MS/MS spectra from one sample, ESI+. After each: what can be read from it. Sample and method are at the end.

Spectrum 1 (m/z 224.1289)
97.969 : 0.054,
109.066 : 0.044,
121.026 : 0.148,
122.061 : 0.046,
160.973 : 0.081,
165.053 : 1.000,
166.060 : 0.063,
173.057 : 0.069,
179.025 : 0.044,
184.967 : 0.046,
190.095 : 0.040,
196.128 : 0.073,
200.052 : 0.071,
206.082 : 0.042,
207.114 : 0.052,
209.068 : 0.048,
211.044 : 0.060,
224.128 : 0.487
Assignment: Ion formula probably C12H18NO3+. This scan alone may not settle the call. Eluted at 0.7 min.

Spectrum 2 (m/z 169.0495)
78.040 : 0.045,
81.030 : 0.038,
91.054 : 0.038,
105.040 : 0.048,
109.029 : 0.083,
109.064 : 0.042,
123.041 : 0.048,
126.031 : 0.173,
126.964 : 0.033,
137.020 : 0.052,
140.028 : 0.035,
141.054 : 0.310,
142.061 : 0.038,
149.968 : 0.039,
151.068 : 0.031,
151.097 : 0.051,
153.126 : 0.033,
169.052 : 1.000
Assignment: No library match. Formula candidates: C8H9O4+, score 0.61. If right, neutral C8H8O4, [M+H]+. If C8H9O4+: main product ions: 141.054 C7H9O3+, 91.054 C7H7+. Precursor loses CO to 141.054, C2H4O2 to 109.029. Eluted at 1.6 min.

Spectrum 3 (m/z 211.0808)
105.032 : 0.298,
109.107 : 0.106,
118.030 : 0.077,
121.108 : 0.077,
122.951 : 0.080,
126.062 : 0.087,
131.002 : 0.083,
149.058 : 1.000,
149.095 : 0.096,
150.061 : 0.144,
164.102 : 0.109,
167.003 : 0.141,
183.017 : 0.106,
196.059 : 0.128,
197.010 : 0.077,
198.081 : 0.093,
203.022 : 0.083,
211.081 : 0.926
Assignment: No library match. No formula scored well. Eluted at 1.3 min.

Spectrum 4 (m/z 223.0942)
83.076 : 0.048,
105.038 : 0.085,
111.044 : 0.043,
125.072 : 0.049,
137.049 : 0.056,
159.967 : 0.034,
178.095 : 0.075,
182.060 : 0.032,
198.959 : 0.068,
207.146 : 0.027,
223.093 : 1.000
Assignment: Ion formula probably C10H16NaO4+. This scan alone may not settle the call. Eluted at 1.6 min.

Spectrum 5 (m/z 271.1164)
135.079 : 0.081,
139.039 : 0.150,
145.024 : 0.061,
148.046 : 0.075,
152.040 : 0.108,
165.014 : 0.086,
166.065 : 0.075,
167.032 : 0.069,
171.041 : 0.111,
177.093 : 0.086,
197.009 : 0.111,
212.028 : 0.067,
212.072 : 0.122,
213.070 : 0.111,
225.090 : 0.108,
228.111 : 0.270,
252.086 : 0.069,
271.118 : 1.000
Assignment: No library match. No formula scored well. Precursor loses HNCO to 228.111. Small ions: 139.039 C7H7O3+. Eluted at 1.6 min.

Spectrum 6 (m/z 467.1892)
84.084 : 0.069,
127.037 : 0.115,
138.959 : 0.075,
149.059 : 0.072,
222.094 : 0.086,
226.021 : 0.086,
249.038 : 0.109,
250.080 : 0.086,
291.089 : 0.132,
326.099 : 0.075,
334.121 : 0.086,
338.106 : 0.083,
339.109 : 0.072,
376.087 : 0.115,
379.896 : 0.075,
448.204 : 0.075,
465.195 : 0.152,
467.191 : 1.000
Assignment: Ion formula probably C21H32NaO10+. This scan alone may not settle the call. Eluted at 1.7 min.

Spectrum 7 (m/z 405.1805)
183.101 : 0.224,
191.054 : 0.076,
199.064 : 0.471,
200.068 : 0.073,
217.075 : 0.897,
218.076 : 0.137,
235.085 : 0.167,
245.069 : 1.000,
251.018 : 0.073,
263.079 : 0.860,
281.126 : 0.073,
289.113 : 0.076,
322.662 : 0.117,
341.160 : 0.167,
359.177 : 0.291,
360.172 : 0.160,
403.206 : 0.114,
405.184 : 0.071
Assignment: Ion formula probably C22H26N2NaO4+. This scan alone may not settle the call. Eluted at 1.0 min.
Peak assignments: 183.101 C10H15O3+; 217.075 C15H9N2+ loss of C7H17NaO4; 235.085 C13H12N2NaO+ loss of C9H14O3; 245.069 C14H10N2NaO+ loss of C8H16O3; 263.079 C14H12N2NaO2+ loss of C8H14O2; 281.126 C15H18N2NaO2+ loss of C7H8O2; 341.160 C21H22N2NaO+ loss of CH2O2 + H2O

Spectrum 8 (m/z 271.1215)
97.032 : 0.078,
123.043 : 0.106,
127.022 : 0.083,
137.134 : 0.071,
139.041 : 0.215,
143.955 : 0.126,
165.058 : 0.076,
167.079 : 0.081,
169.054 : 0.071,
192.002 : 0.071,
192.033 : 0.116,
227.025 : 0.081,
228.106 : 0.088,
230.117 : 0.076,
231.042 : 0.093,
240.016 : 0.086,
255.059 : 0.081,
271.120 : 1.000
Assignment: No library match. No formula scored well. Eluted at 1.6 min.

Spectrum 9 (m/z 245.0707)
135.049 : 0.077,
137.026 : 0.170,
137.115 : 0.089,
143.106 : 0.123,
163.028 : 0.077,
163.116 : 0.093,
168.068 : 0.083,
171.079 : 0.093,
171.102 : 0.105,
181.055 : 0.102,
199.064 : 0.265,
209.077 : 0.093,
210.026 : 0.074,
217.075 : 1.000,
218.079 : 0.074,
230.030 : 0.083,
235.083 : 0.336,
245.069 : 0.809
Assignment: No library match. No formula scored well. Precursor loses CO to 217.075, CH2O2 + H2O to 181.055. Eluted at 1.0 min.

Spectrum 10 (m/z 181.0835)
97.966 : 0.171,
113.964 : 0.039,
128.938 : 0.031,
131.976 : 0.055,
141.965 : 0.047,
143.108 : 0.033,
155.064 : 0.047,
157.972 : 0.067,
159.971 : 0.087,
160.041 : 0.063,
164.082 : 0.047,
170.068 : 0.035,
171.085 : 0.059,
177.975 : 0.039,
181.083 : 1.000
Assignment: Reads as inorganic or metal-containing ion. This scan alone may not settle the call. Eluted at 1.1 min.

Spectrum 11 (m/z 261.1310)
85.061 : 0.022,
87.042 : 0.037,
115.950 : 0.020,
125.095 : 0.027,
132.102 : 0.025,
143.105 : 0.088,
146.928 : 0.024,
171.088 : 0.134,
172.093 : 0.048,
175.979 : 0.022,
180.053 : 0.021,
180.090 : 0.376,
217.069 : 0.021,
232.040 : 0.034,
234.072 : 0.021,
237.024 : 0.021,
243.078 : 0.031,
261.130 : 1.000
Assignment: Ion formula probably C10H22NaO6+. Another ion of the same compound would help confirm this. Eluted at 1.0 min.

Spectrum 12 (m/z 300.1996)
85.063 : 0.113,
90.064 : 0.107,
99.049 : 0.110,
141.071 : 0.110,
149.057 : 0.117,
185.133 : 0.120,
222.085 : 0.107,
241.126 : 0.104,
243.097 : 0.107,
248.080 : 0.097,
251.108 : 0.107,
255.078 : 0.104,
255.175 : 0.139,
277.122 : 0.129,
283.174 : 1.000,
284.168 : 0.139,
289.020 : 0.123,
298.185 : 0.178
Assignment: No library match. No formula scored well. Precursor loses NH3 to 283.174, C3H9N to 241.126. Eluted at 1.8 min.

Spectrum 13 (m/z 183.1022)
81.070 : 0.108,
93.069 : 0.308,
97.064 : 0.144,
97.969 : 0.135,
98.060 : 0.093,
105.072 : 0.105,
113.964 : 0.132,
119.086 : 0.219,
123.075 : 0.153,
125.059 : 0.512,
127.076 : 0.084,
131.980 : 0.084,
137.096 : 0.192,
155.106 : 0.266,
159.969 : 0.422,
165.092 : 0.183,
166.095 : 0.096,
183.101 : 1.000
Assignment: Ion formula probably C10H15O3+. Eluted at 1.6 min.

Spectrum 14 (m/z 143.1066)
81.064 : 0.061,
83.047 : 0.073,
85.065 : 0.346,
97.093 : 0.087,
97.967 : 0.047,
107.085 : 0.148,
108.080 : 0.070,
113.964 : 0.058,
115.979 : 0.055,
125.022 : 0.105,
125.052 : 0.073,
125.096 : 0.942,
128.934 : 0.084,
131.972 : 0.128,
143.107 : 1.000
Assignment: Likely formula C8H14O2 ([M+H]+, ion C8H15O2+). This scan alone may not settle the call. Eluted at 0.9 min.
Chance of each structure for C8H14O2 [M+H]+: gamma-Octanolactone, CCCCC1CCC(=O)O1 0.11; 1-(2-methyloxolan-2-yl)prop-2-en-1-ol, C=CC(O)C1(C)CCCO1 0.04; other 0.85
Peak assignments: 85.065 C5H9O+ loss of C3H6O; 107.085 C8H11+ loss of 2 H2O; 125.096 C8H13O+ loss of H2O; 143.107 C8H15O2+ (precursor)

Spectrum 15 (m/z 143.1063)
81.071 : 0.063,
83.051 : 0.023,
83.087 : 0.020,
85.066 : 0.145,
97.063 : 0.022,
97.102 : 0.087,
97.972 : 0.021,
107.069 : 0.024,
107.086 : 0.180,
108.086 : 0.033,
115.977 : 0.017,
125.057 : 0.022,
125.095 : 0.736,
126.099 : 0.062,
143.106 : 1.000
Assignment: Likely formula C8H14O2 ([M+H]+, ion C8H15O2+). This scan alone may not settle the call. Eluted at 0.9 min.
Chance of each structure for C8H14O2 [M+H]+: gamma-Octanolactone, CCCCC1CCC(=O)O1 0.09; 3,6-Octanedione, CCC(=O)CCC(=O)CC 0.04; 6-methylheptane-2,5-dione, CC(=O)CCC(=O)C(C)C 0.03; 3-methylheptane-2,6-dione, CC(=O)CCC(C)C(C)=O 0.03; 2,5-Octanedione, CCCC(=O)CCC(C)=O 0.03; other 0.78
Peak assignments: 97.102 C7H13+ loss of CH2O2; 107.086 C8H11+ loss of 2 H2O; 125.095 C8H13O+ loss of H2O; 143.106 C8H15O2+ (precursor)

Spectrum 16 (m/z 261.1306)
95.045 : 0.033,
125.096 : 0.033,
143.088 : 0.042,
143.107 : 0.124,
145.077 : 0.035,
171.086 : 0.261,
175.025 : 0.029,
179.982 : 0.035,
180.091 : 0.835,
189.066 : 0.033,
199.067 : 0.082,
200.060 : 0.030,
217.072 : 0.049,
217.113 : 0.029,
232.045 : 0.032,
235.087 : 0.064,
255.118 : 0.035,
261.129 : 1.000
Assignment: Ion formula probably C10H22NaO6+. Another ion of the same compound would help confirm this. Eluted at 1.0 min.

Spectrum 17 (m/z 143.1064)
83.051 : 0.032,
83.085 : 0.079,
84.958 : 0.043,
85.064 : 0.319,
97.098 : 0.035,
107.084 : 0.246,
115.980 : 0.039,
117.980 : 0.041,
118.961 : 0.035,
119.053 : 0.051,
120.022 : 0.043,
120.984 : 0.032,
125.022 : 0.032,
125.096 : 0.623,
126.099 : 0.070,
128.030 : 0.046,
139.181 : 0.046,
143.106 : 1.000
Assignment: Likely formula C8H14O2 ([M+H]+, ion C8H15O2+). This scan alone may not settle the call. Eluted at 0.9 min.
Peak assignments: 83.085 C6H11+ loss of C2H4O2; 85.064 C5H9O+ loss of C3H6O; 125.096 C8H13O+ loss of H2O; 143.106 C8H15O2+ (precursor)

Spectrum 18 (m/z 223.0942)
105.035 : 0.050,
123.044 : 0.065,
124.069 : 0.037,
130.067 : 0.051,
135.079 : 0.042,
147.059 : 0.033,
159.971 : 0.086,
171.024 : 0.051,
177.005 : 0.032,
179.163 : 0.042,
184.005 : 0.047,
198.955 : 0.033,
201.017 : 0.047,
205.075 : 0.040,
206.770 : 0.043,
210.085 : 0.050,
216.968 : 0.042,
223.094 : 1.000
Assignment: Ion formula probably C10H16NaO4+. This scan alone may not settle the call. Eluted at 1.5 min.

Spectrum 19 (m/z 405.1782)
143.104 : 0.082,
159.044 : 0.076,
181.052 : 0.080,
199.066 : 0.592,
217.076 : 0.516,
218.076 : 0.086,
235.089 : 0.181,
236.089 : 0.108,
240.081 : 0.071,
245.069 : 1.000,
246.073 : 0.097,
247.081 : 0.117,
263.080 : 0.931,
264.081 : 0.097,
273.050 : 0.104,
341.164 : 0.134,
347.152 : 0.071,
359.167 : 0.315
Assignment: Ion formula probably C24H25N2O4+. This scan alone may not settle the call. Eluted at 1.0 min.

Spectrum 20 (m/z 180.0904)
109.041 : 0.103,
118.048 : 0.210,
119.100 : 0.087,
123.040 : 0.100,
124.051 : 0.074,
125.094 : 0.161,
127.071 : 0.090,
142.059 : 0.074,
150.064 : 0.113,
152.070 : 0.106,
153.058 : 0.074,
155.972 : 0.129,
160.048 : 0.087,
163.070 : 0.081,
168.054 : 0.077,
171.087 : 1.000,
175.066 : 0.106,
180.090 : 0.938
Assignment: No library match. No formula scored well. Eluted at 1.0 min.

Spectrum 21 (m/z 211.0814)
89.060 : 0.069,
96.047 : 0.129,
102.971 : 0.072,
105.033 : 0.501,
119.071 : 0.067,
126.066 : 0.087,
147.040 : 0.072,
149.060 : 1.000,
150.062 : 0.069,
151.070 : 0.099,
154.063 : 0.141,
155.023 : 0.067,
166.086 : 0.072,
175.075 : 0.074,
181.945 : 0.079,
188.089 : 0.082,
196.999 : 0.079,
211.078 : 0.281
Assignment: Ion formula probably C8H11N4O3+. The call may need more than this one scan. Some main peaks are unassigned, so the spectrum may be mixed. Eluted at 1.3 min.

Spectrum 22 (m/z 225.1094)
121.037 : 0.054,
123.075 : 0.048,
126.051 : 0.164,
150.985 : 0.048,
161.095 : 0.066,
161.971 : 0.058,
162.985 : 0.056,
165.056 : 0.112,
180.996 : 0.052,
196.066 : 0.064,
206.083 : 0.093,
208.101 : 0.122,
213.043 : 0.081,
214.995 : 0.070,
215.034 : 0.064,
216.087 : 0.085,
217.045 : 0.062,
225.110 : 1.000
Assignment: Ion formula probably C10H18NaO4+. The call may need more than this one scan. Eluted at 0.8 min.

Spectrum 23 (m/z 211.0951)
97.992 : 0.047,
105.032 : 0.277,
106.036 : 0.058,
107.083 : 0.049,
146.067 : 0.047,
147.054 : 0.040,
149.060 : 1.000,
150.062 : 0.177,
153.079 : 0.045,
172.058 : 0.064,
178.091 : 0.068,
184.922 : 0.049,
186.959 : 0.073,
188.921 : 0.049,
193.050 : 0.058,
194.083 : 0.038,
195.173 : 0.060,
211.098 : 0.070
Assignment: [M+H]+ of C11H14O4; best candidate, uncertain: 2-(2-Hydroxyethoxy)ethyl benzoate, O=C(OCCOCCO)c1ccccc1. This scan alone may not settle the call. Eluted at 1.6 min.
Chance of each structure for C11H14O4 [M+H]+: 2-(2-Hydroxyethoxy)ethyl benzoate, O=C(OCCOCCO)c1ccccc1 0.50; other 0.50
Peak assignments: 105.032 C7H5O+ loss of C4H10O3; 149.060 C9H9O2+ loss of C2H6O2; 211.098 C11H15O4+ (precursor)

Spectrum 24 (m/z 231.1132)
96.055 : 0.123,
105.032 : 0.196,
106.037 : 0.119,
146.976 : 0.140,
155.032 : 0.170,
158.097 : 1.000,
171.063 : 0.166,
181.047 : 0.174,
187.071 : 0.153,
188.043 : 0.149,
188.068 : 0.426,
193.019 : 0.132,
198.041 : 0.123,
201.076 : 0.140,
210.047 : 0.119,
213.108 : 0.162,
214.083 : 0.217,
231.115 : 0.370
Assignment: Ion formula probably C13H15N2O2+. Some main peaks are unassigned, so the spectrum may be mixed. Eluted at 1.8 min.

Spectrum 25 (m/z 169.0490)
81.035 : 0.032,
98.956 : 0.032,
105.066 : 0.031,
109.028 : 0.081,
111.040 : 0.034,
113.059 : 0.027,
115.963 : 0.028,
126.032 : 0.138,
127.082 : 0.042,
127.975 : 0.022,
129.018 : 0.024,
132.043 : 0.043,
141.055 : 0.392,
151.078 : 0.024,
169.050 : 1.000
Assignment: [M+H]+ of C8H8O4; best candidate, uncertain: 2,6-Dimethoxyquinone, COC1=CC(=O)C=C(OC)C1=O. Likely class: Organooxygen compounds. This scan alone may not settle the call. Eluted at 1.7 min.
Chance of each structure for C8H8O4 [M+H]+: 2,6-Dimethoxyquinone, COC1=CC(=O)C=C(OC)C1=O 0.68; 2,5-Dimethoxy-1,4-benzoquinone, COC1=CC(=O)C(OC)=CC1=O 0.07; 3,5-dimethoxycyclohexa-3,5-diene-1,2-dione, COC1=CC(=O)C(=O)C(OC)=C1 0.03; 4,5-dimethoxycyclohexa-3,5-diene-1,2-dione, COC1=CC(=O)C(=O)C=C1OC 0.03; other 0.19
Peak assignments: 109.028 C6H5O2+ loss of C2H4O2; 113.059 C6H9O2+ loss of C2O2; 129.018 C5H5O4+ loss of C3H4; 141.055 C7H9O3+ loss of CO; 169.050 C8H9O4+ (precursor)

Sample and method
Sample origin: Homo sapiens
Instrument: maXis
Preparation in this study: Fecal extraction by standard SOP; Dionex UHPLC with Kinetex C18 column (50x2.1 mm), water/acetonitrile with 0.1% formic acid gradient, 13 min; Bruker maXis Impact HD qTOF, m/z 80-2000, data-dependent MS/MS.
Material: feces
Title: Danone fermentation study
Repository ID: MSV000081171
